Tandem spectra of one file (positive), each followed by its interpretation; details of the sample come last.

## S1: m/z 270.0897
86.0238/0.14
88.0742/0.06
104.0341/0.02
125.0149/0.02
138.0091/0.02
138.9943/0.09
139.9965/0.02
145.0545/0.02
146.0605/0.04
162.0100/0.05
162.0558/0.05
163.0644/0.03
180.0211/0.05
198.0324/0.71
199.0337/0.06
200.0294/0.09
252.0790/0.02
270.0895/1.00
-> Best ion formula, uncertain: C13H17ClNO3+. It comes off at 4.2 min.
Peaks:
- 270.0895 C13H17ClNO3+ precursor
- 198.0324 C9H9ClNO2+ loss of C4H8O
- 180.0211 C9H7ClNO+ loss of C4H10O2
- 162.0558 C9H8NO2+
- 146.0605 C9H8NO+
- 138.9943 C7H4ClO+
- 86.0238 C3H4NO2+

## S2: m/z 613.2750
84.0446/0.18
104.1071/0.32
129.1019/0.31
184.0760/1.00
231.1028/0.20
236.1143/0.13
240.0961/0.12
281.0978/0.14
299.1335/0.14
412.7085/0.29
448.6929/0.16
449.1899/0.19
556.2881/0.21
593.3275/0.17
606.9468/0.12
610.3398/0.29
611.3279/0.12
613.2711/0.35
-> Small ions: 104.1071 C5H14NO+, 84.0446 C4H6NO+. Commonly read as 104.1071 (choline), 84.0446 (glutamate or glutamine fragment), though other structures fit. No confident formula. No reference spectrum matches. It comes off at 4.2 min.

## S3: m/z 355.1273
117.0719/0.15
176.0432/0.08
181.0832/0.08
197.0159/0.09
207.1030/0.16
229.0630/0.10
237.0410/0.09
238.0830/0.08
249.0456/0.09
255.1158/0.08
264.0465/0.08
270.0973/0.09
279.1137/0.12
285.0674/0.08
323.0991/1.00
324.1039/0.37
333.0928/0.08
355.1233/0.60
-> No confident formula. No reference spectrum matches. It comes off at 4.1 min.

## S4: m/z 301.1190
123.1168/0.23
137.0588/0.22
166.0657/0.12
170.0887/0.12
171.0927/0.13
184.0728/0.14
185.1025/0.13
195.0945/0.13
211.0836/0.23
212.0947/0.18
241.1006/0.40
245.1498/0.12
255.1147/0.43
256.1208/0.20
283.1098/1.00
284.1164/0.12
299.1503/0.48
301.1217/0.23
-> Best ion formula, uncertain: C16H17N2O4+. It comes off at 4.2 min.

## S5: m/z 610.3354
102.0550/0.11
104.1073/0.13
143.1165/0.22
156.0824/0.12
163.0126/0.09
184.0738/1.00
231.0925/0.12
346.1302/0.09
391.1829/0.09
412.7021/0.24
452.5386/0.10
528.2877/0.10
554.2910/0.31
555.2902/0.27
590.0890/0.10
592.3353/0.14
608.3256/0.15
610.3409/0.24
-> Best ion formula, uncertain: C28H53NO11P+. Another ion of the same compound would help confirm this. It comes off at 4.2 min.

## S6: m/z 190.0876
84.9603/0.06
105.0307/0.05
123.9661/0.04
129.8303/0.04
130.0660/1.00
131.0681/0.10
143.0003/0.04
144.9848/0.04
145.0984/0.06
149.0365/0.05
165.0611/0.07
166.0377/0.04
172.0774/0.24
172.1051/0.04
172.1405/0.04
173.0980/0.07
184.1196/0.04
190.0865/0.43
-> Neutral losses: H2O to 172.0774, C2H4O2 to 130.0660. Small ions: 130.0660 C9H8N+. Commonly read as 130.0660 (indole methylene), though other structures fit. No confident formula. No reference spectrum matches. It comes off at 4.2 min.

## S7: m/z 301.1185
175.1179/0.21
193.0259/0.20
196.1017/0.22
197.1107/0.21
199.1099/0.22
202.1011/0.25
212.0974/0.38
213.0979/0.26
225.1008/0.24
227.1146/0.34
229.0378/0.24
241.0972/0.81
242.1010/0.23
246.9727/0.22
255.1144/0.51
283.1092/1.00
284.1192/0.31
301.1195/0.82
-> Composition C16H17N2O4+; not identified further. It comes off at 4.1 min.

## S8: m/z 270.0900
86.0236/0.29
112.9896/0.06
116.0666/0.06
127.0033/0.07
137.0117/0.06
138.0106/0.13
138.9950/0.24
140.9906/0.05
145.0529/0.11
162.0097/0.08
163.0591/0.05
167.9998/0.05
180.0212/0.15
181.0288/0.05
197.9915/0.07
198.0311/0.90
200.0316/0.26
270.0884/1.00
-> Small ions: 86.0236 C3H4NO2+. Formula candidates: C12H17NO4P+, score 0.21. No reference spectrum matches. It comes off at 4.1 min.

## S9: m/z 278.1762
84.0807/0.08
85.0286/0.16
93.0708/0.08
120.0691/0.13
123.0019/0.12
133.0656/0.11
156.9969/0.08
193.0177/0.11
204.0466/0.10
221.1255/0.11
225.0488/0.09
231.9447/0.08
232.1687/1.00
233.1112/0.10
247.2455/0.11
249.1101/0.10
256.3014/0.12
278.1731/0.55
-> Small ions: 85.0286 C4H5O2+, 84.0807 C5H10N+. No confident formula. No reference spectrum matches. It comes off at 4.1 min.

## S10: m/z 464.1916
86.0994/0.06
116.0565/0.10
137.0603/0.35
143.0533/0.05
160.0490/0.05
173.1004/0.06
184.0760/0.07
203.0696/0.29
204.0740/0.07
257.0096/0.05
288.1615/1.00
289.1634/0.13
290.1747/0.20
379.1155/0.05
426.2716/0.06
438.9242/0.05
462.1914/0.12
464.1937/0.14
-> Best ion formula, uncertain: C23H30NO9+. It comes off at 4.3 min.

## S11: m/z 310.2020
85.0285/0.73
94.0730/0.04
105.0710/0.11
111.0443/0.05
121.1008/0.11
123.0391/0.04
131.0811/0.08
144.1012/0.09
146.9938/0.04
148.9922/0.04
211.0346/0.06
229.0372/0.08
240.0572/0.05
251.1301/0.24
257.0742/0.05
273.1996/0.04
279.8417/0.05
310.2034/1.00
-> Likely formula C17H27NO4 ([M+H]+, ion C17H28NO4+). Class: Fatty Acyls. It comes off at 4.2 min.
Peaks:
- 310.2034 C17H28NO4+ precursor
- 144.1012 C7H14NO2+
- 121.1008 C9H13+
- 111.0443 C6H7O2+
- 105.0710 C8H9+
- 85.0285 C4H5O2+

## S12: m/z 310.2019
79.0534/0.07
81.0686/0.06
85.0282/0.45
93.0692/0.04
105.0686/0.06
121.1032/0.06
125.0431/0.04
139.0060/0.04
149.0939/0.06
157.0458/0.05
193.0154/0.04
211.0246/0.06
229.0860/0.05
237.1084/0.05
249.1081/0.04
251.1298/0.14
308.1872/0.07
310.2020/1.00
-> Composition C17H28NO4+; not identified further. It comes off at 4.1 min.

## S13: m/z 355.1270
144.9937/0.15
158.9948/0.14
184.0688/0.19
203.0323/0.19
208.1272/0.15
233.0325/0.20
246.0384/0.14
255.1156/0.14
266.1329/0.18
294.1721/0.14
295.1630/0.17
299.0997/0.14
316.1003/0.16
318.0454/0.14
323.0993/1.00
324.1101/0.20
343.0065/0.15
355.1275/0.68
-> Best ion formula, uncertain: C17H20N2NaO5+. This scan alone may not settle the call. It comes off at 4.1 min.

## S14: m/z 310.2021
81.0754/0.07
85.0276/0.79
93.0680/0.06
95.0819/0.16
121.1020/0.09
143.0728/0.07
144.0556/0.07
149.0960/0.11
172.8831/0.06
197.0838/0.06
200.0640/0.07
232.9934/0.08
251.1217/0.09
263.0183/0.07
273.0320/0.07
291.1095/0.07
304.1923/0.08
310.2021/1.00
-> Composition C17H28NO4+; not identified further. This scan alone may not settle the call. It comes off at 4.1 min.

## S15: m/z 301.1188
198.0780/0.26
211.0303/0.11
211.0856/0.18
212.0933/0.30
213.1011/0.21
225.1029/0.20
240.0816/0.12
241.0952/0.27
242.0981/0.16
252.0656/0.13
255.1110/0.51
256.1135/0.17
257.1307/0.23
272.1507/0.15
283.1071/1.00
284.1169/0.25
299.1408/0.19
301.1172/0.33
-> Likely formula C16H16N2O4 ([M+H]+, ion C16H17N2O4+). It comes off at 4.1 min.

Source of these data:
Organism: Homo sapiens
Instrument: maXis 4G
Preparation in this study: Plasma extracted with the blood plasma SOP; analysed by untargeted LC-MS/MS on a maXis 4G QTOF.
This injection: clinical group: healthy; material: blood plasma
Title: Nobel twin study blood plasma
Accession: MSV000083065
